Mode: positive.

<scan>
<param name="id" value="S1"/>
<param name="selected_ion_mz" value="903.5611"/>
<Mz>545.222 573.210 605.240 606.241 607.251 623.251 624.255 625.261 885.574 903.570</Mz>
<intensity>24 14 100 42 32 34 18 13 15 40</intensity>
<annotation>"C35H31NO5+•" "" "C35H33N4O6+" "" "" "C35H35N4O7+" "C35H36N4O7+•" "" "" "C55H75N4O7+ (precursor)"</annotation>
</scan>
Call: Tentative composition C55H75N4O7+. (p = 0.51). tR 667 s.
Ranked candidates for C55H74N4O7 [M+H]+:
10% C=Cc1c(C)c2cc3nc(c4c5[nH]c(cc6nc(cc1[nH]2)C(C=O)=C6CC)c(C)c5C(=O)C4(O)C(=O)OC)C(CCC(=O)OCCC(C)CCCC(C)CCCC(C)CCCC(C)C)C3C (in silico)
90% not listed

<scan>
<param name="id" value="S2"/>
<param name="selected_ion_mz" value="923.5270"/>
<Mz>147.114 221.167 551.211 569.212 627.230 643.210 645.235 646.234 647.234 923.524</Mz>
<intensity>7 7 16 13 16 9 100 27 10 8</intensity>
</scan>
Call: Tentative composition C55H72N4NaO7+. This scan alone may not settle the call. tR 669 s.

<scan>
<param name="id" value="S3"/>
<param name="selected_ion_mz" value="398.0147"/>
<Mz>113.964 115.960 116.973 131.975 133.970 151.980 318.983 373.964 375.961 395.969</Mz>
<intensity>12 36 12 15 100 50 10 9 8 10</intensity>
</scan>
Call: Likely inorganic or metal-containing ion. (p = 0.80). tR 771 s.

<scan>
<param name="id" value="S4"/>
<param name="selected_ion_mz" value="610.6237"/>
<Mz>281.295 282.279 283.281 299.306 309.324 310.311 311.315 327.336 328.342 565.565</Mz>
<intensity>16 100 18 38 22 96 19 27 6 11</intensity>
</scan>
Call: Neutral losses: C2H7N to 565.565. Candidate ion formulas, none certain: C38H80N3O2+, score 0.59. The first would be C38H79N3O2 as [M+H]+. Assuming C38H80N3O2+: fragments: 565.565 C36H73N2O2+, 327.336 C20H43N2O+, 310.311 C20H40NO+, 299.306 C18H39N2O+, 282.279 C18H36NO+, 281.295 C18H37N2+. tR 688 s.

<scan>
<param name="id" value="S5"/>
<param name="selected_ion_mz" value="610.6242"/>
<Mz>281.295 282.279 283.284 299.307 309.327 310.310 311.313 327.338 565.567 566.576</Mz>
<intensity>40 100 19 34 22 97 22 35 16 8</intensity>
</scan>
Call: Neutral losses: C2H7N to 565.567. Candidate ion formulas, none certain: C38H80N3O2+, score 0.47. tR 686 s.

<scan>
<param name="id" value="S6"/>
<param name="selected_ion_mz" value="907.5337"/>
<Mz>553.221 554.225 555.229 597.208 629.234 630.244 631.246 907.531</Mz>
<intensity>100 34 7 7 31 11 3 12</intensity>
<annotation>"" "" "" "C34H30N4NaO5+" "C35H34N4NaO6+" "C35H35N4NaO6+•" "" "C55H72N4NaO6+ (precursor)"</annotation>
</scan>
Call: Tentative composition C55H72N4NaO6+. (p = 0.51). tR 685 s.
Ranked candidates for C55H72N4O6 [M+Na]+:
13% Pheophytin-b, C=Cc1c(C)c2cc3nc(c4c5[nH]c(cc6nc(cc1[nH]2)C(C=O)=C6CC)c(C)c5C(=O)C4C(=O)OC)C(CCC(=O)OCC=C(C)CCCC(C)CCCC(C)CCCC(C)C)C3C
87% not listed

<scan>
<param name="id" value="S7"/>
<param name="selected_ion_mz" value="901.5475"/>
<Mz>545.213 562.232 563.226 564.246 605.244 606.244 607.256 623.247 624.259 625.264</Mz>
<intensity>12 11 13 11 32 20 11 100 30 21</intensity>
<annotation>"C30H31N3O7+•" "C34H32N3O5+" "" "" "C37H35NO7+•" "C35H34N4O6+•" "C35H35N4O6+" "" "C35H36N4O7+•" "C35H37N4O7+"</annotation>
</scan>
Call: Tentative composition C55H73N4O7+. (p = 0.71). tR 680 s.

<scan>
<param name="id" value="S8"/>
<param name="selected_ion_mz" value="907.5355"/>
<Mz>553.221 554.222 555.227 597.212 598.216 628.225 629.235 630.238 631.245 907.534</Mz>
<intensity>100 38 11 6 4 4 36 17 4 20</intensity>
<annotation>"" "" "" "C34H30N4NaO5+" "" "" "C35H34N4NaO6+" "" "" "C55H72N4NaO6+ (precursor)"</annotation>
</scan>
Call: Tentative composition C55H72N4NaO6+. (p = 0.51). tR 684 s.
Ranked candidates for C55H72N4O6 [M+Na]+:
13% Pheophytin-b, C=Cc1c(C)c2cc3nc(c4c5[nH]c(cc6nc(cc1[nH]2)C(C=O)=C6CC)c(C)c5C(=O)C4C(=O)OC)C(CCC(=O)OCC=C(C)CCCC(C)CCCC(C)CCCC(C)C)C3C
87% not listed

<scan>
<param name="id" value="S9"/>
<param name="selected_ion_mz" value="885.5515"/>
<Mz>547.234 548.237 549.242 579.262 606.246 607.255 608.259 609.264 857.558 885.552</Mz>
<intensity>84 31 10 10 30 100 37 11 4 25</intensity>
<annotation>"C33H31N4O4+" "" "" "C34H35N4O5+" "C35H34N4O6+•" "C35H35N4O6+" "" "" "C54H73N4O5+ (loss of CO)" "C55H73N4O6+ (precursor)"</annotation>
</scan>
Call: C55H73N4O6+; most likely C55H72N4O6 as [M+H]+. No structure assigned. Class: Tetrapyrroles and derivatives. (p = 0.90). tR 686 s.
Ranked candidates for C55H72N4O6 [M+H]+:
30% C=CC1=C(C)C2=NC1=CC1=NC(=C(CC)C1=CO)C=c1[nH]c3c(c1C)C(=O)C(C(=O)OC)C=3C1=NC(=C2)C(C)C1CCC(=O)OCC=C(C)CCCC(C)CCCC(C)CCCC(C)C
7% C=CC1=C(C)C2=NC1=CC1=NC(=CC3=NC4=C(C5=NC(=C2)C(C)C5CCC(=O)OCC=C(C)CCCC(C)CCCC(C)CCCC(C)C)C(O)(C(=O)OC)C(=O)C4=C3C)C(CC)=C1C
4% C=CC1=C2C=C3N=C(C=c4[nH]c5c(c4C)C(=O)C(C(=O)OC)C=5C4=NC(=CC(=N2)C1=CO)C(C)C4CCC(=O)OCC=C(C)CCCC(C)CCCC(C)CCCC(C)C)C(CC)=C3C
59% not listed

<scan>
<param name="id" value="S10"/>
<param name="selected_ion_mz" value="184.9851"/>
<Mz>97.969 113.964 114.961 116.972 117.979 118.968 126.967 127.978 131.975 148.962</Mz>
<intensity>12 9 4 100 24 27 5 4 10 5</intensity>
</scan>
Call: Likely inorganic or metal-containing ion. (p = 0.80). tR 743 s.

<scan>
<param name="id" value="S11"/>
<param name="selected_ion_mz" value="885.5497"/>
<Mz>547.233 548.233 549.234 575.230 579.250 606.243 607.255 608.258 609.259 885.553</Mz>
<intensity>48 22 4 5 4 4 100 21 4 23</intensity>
<annotation>"C33H31N4O4+" "C34H32N2O5+•" "" "C34H31N4O5+" "" "" "C35H35N4O6+" "" "" "C55H73N4O6+ (precursor)"</annotation>
</scan>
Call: C55H73N4O6+; most likely C55H72N4O6 as [M+H]+. No structure assigned. Class: Tetrapyrroles and derivatives. (p = 0.88). tR 725 s.
Ranked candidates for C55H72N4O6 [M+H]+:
30% C=CC1=C(C)C2=NC1=CC1=NC(=C(CC)C1=CO)C=c1[nH]c3c(c1C)C(=O)C(C(=O)OC)C=3C1=NC(=C2)C(C)C1CCC(=O)OCC=C(C)CCCC(C)CCCC(C)CCCC(C)C
7% C=CC1=C(C)C2=NC1=CC1=NC(=CC3=NC4=C(C5=NC(=C2)C(C)C5CCC(=O)OCC=C(C)CCCC(C)CCCC(C)CCCC(C)C)C(O)(C(=O)OC)C(=O)C4=C3C)C(CC)=C1C
4% C=CC1=C2C=C3N=C(C=c4[nH]c5c(c4C)C(=O)C(C(=O)OC)C=5C4=NC(=CC(=N2)C1=CO)C(C)C4CCC(=O)OCC=C(C)CCCC(C)CCCC(C)CCCC(C)C)C(CC)=C3C
59% not listed

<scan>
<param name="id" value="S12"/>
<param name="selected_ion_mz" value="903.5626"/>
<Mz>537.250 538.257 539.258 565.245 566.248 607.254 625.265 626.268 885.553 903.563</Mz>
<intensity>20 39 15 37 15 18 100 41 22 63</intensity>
<annotation>"C32H33N4O4+" "" "" "C33H33N4O5+" "" "C35H35N4O6+" "C35H37N4O7+" "" "C55H73N4O6+ (loss of H2O)" "C55H75N4O7+ (precursor)"</annotation>
</scan>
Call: Tentative composition C55H75N4O7+. This ion alone may not settle the call. (p = 0.63). tR 729 s.

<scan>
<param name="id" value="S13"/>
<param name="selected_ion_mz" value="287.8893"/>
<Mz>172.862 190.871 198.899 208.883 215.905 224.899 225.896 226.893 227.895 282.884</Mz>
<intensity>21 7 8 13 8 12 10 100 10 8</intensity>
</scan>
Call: Likely inorganic or metal-containing ion. (p = 0.80). tR 755 s.

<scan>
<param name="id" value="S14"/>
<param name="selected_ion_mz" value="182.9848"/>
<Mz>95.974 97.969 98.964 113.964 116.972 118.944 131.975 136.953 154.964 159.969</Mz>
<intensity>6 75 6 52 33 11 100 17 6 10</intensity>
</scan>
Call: Likely inorganic or metal-containing ion. (p = 0.80). tR 754 s.

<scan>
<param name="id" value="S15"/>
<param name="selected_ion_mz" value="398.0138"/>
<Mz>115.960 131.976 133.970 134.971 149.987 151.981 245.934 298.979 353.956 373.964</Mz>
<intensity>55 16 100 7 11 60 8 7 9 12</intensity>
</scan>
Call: Likely inorganic or metal-containing ion. (p = 0.80). tR 772 s.

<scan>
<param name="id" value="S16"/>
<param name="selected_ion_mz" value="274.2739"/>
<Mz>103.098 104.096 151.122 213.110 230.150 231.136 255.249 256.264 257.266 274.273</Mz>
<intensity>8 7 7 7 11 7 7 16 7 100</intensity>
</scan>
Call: Tentative composition C16H36NO2+. tR 739 s.

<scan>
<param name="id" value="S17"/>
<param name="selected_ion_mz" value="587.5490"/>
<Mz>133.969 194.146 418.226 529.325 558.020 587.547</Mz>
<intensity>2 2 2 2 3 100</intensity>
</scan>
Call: Ion formula C36H72N2NaO2+; adduct and structure open. This ion alone may not settle the call. tR 685 s.

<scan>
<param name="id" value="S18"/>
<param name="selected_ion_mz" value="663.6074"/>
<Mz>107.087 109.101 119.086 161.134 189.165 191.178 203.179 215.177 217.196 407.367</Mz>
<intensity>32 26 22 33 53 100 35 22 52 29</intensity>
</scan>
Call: Ion formula C46H79O2+; adduct and structure open. tR 732 s.

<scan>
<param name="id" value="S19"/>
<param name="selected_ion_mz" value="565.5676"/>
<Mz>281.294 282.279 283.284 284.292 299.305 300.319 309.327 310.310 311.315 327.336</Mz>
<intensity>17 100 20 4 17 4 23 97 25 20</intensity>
<annotation>"C18H37N2+" "C18H36NO+" "" "" "C18H39N2O+" "" "C20H41N2+" "C20H40NO+" "" "C20H43N2O+"</annotation>
</scan>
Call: [M+H]+ of C36H72N2O2; probably N-[2-(hexadecanoylamino)ethyl]octadecanamide, CCCCCCCCCCCCCCCCCC(=O)NCCNC(=O)CCCCCCCCCCCCCCC or a near isomer. Class: Fatty Acyls. (p = 0.73). tR 686 s.
Ranked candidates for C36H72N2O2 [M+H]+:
73% N-[2-(hexadecanoylamino)ethyl]octadecanamide, CCCCCCCCCCCCCCCCCC(=O)NCCNC(=O)CCCCCCCCCCCCCCC
27% not listed

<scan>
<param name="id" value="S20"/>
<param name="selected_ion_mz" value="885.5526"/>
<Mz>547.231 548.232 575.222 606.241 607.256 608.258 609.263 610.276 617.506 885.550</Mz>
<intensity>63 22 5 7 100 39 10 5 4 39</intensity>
<annotation>"C33H31N4O4+" "C34H32N2O5+•" "" "" "C35H35N4O6+" "" "" "" "" "C55H73N4O6+ (precursor)"</annotation>
</scan>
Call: C55H73N4O6+; most likely C55H72N4O6 as [M+H]+. No structure assigned. Class: Tetrapyrroles and derivatives. (p = 0.88). tR 727 s.
Ranked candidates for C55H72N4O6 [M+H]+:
30% C=CC1=C(C)C2=NC1=CC1=NC(=C(CC)C1=CO)C=c1[nH]c3c(c1C)C(=O)C(C(=O)OC)C=3C1=NC(=C2)C(C)C1CCC(=O)OCC=C(C)CCCC(C)CCCC(C)CCCC(C)C
7% C=CC1=C(C)C2=NC1=CC1=NC(=CC3=NC4=C(C5=NC(=C2)C(C)C5CCC(=O)OCC=C(C)CCCC(C)CCCC(C)CCCC(C)C)C(O)(C(=O)OC)C(=O)C4=C3C)C(CC)=C1C
4% C=CC1=C2C=C3N=C(C=c4[nH]c5c(c4C)C(=O)C(C(=O)OC)C=5C4=NC(=CC(=N2)C1=CO)C(C)C4CCC(=O)OCC=C(C)CCCC(C)CCCC(C)CCCC(C)C)C(CC)=C3C
59% not listed

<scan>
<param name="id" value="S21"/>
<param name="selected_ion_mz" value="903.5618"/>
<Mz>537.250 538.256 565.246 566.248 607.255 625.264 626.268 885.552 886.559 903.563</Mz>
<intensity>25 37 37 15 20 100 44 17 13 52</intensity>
<annotation>"C32H33N4O4+" "" "C33H33N4O5+" "" "C35H35N4O6+" "C35H37N4O7+" "" "C55H73N4O6+ (loss of H2O)" "C55H74N4O6+•" "C55H75N4O7+ (precursor)"</annotation>
</scan>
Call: Tentative composition C55H75N4O7+. This ion alone may not settle the call. (p = 0.79). tR 727 s.

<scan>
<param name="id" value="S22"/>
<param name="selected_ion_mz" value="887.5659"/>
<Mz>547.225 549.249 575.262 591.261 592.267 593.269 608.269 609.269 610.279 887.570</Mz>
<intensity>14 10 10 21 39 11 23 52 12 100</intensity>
<annotation>"C34H31N2O5+" "C33H33N4O4+" "" "C35H35N4O5+" "C37H38NO6+" "" "" "C35H37N4O6+" "C35H38N4O6+•" "C55H75N4O6+ (precursor)"</annotation>
</scan>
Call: C55H75N4O6+; most likely C55H74N4O6 as [M+H]+. No structure assigned. Class: Tetrapyrroles and derivatives. This scan alone may not settle the call. (p = 0.86). tR 694 s.
Ranked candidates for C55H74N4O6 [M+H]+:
15% Bacteriochlorophyll B, CC=C1c2cc3[nH]c4c(c3C)C(=O)C(C(=O)OC)c4c3nc(cc4[nH]c(cc(n2)C1C)c(C(C)=O)c4C)C(C)C3CCC(=O)OCC=C(C)CCCC(C)CCCC(C)CCCC(C)C
5% C=Cc1c2[nH]c(c1C)C=C1NC(=C3c4[nH]c(c(C)c4C(=O)C3C(=O)OC)C=c3[nH]c(c(C=O)c3CC)=C2)C(CCC(=O)OCC=C(C)CCCC(C)CCCC(C)CCCC(C)C)C1C
3% C=CC1=C(C)C2=NC1=CC1=NC(=CC3=C(C)C4=C(O)C(C(=O)OC)C(=C5NC(=C2)C(C)C5CCC(=O)OCC=C(C)CCCC(C)CCCC(C)CCCC(C)C)C4=N3)C(CC)=C1OC
77% not listed

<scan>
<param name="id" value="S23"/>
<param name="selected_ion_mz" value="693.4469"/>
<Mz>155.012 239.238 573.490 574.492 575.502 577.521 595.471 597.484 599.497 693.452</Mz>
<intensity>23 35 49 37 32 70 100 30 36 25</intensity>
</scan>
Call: Ion formula C37H67NaO8P+; adduct and structure open. This scan alone may not settle the call. tR 730 s.

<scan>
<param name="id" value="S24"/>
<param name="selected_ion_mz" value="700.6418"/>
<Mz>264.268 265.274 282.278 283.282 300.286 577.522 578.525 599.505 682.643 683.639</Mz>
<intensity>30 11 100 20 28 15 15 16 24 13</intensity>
<annotation>"C18H34N+" "" "C18H36NO+" "" "" "" "" "" "" ""</annotation>
</scan>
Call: Tentative composition C42H86NO6+. (p = 0.83). tR 695 s.

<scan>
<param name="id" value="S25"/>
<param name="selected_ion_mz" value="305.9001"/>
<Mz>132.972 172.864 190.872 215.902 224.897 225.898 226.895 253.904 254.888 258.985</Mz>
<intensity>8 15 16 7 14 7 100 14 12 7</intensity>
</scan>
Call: Likely inorganic or metal-containing ion. (p = 0.65). tR 751 s.

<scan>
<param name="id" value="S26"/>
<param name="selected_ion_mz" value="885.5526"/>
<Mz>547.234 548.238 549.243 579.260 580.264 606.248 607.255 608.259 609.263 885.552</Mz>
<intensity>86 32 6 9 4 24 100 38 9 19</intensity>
<annotation>"C33H31N4O4+" "" "" "C34H35N4O5+" "" "C35H34N4O6+•" "C35H35N4O6+" "" "" "C55H73N4O6+ (precursor)"</annotation>
</scan>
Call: C55H73N4O6+; most likely C55H72N4O6 as [M+H]+. No structure assigned. Class: Tetrapyrroles and derivatives. (p = 0.90). tR 685 s.
Ranked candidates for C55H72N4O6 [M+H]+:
30% C=CC1=C(C)C2=NC1=CC1=NC(=C(CC)C1=CO)C=c1[nH]c3c(c1C)C(=O)C(C(=O)OC)C=3C1=NC(=C2)C(C)C1CCC(=O)OCC=C(C)CCCC(C)CCCC(C)CCCC(C)C
7% C=CC1=C(C)C2=NC1=CC1=NC(=CC3=NC4=C(C5=NC(=C2)C(C)C5CCC(=O)OCC=C(C)CCCC(C)CCCC(C)CCCC(C)C)C(O)(C(=O)OC)C(=O)C4=C3C)C(CC)=C1C
4% C=CC1=C2C=C3N=C(C=c4[nH]c5c(c4C)C(=O)C(C(=O)OC)C=5C4=NC(=CC(=N2)C1=CO)C(C)C4CCC(=O)OCC=C(C)CCCC(C)CCCC(C)CCCC(C)C)C(CC)=C3C
59% not listed

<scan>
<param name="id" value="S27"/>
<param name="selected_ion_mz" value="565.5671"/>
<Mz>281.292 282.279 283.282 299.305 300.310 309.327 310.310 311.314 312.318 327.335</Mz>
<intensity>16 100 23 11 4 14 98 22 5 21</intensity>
<annotation>"" "C18H36NO+" "" "C18H39N2O+" "" "C20H41N2+" "C20H40NO+" "" "" "C20H43N2O+"</annotation>
</scan>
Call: [M+H]+ of C36H72N2O2; probably N-[2-(hexadecanoylamino)ethyl]octadecanamide, CCCCCCCCCCCCCCCCCC(=O)NCCNC(=O)CCCCCCCCCCCCCCC or a near isomer. Class: Fatty Acyls. (p = 0.73). tR 687 s.
Ranked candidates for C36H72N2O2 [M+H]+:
73% N-[2-(hexadecanoylamino)ethyl]octadecanamide, CCCCCCCCCCCCCCCCCC(=O)NCCNC(=O)CCCCCCCCCCCCCCC
27% not listed

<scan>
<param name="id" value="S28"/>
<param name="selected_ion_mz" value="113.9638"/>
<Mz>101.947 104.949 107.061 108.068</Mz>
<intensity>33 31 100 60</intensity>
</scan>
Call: Likely inorganic or metal-containing ion. This scan alone may not settle the call. (p = 0.78). tR 749 s.

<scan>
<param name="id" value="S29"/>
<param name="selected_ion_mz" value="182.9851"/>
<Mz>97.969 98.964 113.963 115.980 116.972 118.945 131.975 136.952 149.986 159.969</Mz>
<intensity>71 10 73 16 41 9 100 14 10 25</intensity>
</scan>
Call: Likely inorganic or metal-containing ion. (p = 0.80). tR 757 s.

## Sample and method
Source: Atta texana
Instrument: maXis
Study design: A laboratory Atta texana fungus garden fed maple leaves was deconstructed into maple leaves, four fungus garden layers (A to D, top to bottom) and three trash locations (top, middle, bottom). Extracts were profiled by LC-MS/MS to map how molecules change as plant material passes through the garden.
Sample metadata: setting: fungus garden layer A; extract: dichloromethane-methanol (2:1); material: fungus garden; method: C18 reversed phase LC, maXis Q-TOF, ESI positive
Data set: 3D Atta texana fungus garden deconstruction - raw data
